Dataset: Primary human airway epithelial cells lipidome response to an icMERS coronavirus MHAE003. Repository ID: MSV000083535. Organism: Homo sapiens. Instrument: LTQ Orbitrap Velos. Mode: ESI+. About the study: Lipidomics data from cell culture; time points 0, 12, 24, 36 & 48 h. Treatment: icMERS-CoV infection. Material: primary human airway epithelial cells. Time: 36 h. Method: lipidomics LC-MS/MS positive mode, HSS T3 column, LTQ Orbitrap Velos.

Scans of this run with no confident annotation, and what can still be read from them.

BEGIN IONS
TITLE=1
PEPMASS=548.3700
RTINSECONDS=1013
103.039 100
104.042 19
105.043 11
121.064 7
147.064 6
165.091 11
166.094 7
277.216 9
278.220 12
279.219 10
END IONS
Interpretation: Ion formula probably C28H55NO7P+. This scan alone may not settle the call.

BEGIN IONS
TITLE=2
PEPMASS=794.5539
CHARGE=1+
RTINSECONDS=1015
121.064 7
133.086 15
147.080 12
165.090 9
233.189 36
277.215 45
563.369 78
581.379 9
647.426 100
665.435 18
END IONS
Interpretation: Low-mass fragments fit 133.086 C6H13O3+, 121.064 C8H9O+. No formula scored well. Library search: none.

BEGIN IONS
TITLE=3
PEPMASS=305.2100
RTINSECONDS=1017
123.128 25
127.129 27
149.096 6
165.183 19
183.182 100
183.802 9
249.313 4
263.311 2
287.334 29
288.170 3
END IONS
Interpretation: Ion formula C19H29O3+; adduct and structure open. This scan alone may not settle the call. Some main peaks are unassigned, so the spectrum may be mixed.
